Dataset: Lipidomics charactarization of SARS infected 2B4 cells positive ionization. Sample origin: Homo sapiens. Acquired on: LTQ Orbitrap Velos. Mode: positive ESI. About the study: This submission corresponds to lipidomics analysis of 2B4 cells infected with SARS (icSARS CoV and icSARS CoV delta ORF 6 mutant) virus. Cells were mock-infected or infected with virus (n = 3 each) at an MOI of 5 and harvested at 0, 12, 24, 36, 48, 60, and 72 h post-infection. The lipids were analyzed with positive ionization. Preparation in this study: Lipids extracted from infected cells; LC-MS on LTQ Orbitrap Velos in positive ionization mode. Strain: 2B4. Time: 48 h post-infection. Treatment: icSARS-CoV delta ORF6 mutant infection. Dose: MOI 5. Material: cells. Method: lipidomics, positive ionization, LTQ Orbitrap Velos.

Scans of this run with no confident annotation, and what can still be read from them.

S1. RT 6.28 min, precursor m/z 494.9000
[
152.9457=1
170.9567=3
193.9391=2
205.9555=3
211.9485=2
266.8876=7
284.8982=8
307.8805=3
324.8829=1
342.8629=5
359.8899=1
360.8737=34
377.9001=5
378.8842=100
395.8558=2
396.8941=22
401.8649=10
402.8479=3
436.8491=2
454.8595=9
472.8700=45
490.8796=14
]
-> Likely inorganic or metal-containing ion. Confidence 0.80.

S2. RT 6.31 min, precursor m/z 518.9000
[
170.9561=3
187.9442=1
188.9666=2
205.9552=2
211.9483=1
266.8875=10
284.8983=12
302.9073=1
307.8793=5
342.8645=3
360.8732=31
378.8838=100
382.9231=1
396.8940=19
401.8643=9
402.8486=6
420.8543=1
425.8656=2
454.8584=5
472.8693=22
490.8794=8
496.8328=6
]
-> Likely inorganic or metal-containing ion. Confidence 0.80.

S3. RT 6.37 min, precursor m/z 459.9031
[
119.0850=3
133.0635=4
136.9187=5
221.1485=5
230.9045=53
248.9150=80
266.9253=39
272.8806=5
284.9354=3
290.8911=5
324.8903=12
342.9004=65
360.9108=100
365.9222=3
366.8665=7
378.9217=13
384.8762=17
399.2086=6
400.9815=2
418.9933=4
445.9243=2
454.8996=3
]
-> Likely inorganic or metal-containing ion. Confidence 0.80.

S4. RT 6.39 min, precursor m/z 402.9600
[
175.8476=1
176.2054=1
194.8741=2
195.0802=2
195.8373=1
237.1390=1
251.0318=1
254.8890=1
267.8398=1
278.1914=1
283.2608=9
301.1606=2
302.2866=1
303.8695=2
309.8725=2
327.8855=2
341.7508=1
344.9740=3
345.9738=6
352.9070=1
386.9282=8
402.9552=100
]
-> Likely inorganic or metal-containing ion. Confidence 0.65.

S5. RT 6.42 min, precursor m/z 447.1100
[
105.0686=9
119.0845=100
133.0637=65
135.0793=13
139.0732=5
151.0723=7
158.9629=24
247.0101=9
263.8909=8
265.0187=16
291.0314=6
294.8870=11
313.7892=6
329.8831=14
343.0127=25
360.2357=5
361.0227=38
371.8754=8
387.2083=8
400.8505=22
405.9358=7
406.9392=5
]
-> Fragments with one fitting formula: 135.0793 C9H11O+, 119.0845 C9H11+, 105.0686 C8H9+. No formula scored well. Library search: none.

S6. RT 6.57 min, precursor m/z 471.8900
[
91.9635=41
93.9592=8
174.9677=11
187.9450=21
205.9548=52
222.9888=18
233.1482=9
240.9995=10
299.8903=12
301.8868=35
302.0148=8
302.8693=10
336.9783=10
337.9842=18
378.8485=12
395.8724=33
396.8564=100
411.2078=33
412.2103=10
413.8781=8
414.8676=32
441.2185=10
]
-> Likely inorganic or metal-containing ion. Confidence 0.80.

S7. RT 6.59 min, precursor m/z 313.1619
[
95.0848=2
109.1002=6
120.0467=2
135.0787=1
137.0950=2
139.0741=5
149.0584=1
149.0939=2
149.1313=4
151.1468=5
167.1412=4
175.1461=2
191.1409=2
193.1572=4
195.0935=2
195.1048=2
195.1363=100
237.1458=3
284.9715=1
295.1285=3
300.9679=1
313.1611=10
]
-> Best ion formula, uncertain: C16H25O6+. Confidence 0.69.
Peaks: 109.1002 C8H13+ | 139.0741 C8H11O2+ | 149.1313 C11H17+ | 151.1468 C11H19+ | 193.1572 C13H21O+ | 195.1363 C12H19O2+ | 313.1611 precursor

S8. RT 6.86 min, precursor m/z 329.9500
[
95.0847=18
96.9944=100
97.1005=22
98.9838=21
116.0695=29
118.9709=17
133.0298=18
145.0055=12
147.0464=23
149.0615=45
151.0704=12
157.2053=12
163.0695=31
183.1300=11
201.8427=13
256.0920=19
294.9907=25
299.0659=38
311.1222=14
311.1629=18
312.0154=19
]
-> Fragments with one fitting formula: 116.0695 C5H10NO2+, 97.1005 C7H13+, 95.0847 C7H11+. No formula scored well. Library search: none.

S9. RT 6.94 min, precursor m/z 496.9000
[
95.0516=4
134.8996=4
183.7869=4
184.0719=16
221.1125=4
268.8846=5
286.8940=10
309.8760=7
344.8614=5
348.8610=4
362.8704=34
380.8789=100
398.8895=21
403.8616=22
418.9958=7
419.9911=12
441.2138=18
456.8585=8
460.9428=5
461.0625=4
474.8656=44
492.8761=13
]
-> Likely inorganic or metal-containing ion. Confidence 0.80.

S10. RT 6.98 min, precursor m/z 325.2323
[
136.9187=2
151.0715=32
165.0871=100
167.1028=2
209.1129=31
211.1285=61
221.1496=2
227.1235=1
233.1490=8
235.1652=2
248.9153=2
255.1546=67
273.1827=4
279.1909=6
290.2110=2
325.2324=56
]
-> Tentative formulas, best first: C17H34NaO4+ (83% of fragment height). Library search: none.

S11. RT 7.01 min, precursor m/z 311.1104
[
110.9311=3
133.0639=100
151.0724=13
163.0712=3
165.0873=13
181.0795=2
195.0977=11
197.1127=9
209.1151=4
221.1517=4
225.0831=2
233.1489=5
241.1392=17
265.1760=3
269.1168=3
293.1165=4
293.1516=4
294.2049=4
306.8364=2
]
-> Best ion formula, uncertain: C16H15N4O3+. This scan alone may not settle the call. Confidence 0.72.
Peaks: 133.0639 C9H9O+ | 151.0724 C7H9N3O+•

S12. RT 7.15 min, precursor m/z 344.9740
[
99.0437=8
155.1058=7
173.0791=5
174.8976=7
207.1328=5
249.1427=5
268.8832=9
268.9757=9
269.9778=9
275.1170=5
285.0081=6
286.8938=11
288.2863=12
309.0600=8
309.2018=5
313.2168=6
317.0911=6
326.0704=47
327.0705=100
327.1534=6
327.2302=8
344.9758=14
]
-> Fragments with one fitting formula: 99.0437 C5H7O2+. No formula scored well. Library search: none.

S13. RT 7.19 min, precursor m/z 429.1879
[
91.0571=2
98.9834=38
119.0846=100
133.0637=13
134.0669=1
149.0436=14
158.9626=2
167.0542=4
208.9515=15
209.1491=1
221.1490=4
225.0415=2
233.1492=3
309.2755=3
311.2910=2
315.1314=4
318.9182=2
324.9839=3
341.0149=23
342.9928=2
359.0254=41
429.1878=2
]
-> Likely metal adduct ion. Confidence 0.97.

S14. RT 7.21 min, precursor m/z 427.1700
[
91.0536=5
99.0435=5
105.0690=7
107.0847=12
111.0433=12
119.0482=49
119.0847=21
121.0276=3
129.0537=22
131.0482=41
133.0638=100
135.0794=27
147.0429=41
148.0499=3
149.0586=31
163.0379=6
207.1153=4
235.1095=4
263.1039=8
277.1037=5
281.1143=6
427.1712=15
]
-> Best ion formula, uncertain: C22H28NaO7+. This scan alone may not settle the call. Confidence 0.65.
Peaks: 91.0536 C7H7+ | 99.0435 C5H7O2+ | 105.0690 C8H9+ | 107.0847 C8H11+ | 111.0433 C6H7O2+ | 119.0482 C8H7O+ | 119.0847 C9H11+ | 129.0537 C6H9O3+ | 131.0482 C9H7O+ | 133.0638 C9H9O+ | 135.0794 C9H11O+ | 147.0429 C9H7O2+ | 149.0586 C9H9O2+ | 163.0379 C9H7O3+ | 235.1095 C17H15O+ | 281.1143 C18H17O3+ | 427.1712 precursor

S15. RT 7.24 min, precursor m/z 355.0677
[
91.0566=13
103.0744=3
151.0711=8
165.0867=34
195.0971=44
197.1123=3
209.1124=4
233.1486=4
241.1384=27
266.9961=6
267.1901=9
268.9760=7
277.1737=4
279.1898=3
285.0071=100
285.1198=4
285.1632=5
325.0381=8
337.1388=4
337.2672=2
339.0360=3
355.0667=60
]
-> Likely siloxane background ion. Confidence 0.95.

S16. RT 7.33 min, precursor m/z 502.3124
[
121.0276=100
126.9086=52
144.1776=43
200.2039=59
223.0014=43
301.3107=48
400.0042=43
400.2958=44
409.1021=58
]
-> Best ion formula, uncertain: C29H44NO6+. This scan alone may not settle the call.

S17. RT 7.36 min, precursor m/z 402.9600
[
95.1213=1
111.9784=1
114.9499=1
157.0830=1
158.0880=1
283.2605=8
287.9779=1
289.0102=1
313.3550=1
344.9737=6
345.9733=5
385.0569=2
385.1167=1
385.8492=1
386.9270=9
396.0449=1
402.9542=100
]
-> Likely inorganic or metal-containing ion. This scan alone may not settle the call. Confidence 0.78.

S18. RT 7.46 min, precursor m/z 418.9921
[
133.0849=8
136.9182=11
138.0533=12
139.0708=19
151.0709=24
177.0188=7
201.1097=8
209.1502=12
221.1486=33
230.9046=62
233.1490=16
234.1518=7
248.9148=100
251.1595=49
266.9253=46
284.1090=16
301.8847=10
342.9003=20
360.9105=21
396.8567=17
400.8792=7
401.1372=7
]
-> Likely inorganic or metal-containing ion. Confidence 0.80.

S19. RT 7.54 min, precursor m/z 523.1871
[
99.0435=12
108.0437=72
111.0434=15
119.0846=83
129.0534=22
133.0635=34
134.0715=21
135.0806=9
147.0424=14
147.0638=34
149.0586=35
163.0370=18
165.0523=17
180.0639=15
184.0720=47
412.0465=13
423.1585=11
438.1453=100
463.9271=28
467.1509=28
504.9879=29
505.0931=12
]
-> Fragments with one fitting formula: 119.0846 C9H11+, 111.0434 C6H7O2+, 108.0437 C6H6NO+, 99.0435 C5H7O2+. No formula scored well. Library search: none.

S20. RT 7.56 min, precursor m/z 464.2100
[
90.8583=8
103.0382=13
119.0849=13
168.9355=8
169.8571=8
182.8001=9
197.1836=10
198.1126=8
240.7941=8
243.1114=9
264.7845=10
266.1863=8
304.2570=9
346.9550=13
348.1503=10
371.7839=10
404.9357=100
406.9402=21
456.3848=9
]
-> Fragments with one fitting formula: 119.0849 C9H11+, 103.0382 C4H7O3+. No formula scored well. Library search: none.

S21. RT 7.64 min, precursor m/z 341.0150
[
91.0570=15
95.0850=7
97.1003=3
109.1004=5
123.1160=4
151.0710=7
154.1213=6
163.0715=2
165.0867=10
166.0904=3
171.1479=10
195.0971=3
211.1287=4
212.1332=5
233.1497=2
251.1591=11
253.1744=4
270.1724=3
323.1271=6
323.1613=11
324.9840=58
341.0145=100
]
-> Fragments with one fitting formula: 123.1160 C9H15+, 109.1004 C8H13+, 95.0850 C7H11+. No formula scored well. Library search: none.

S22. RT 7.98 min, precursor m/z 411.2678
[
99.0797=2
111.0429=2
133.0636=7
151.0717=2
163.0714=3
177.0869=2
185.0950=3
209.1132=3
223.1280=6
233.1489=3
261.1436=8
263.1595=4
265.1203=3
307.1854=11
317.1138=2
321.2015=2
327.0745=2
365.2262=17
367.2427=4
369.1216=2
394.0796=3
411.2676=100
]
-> Mass differences fit C2H6O to 365.2262. Fragments with one fitting formula: 99.0797 C6H11O+. No formula scored well. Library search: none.
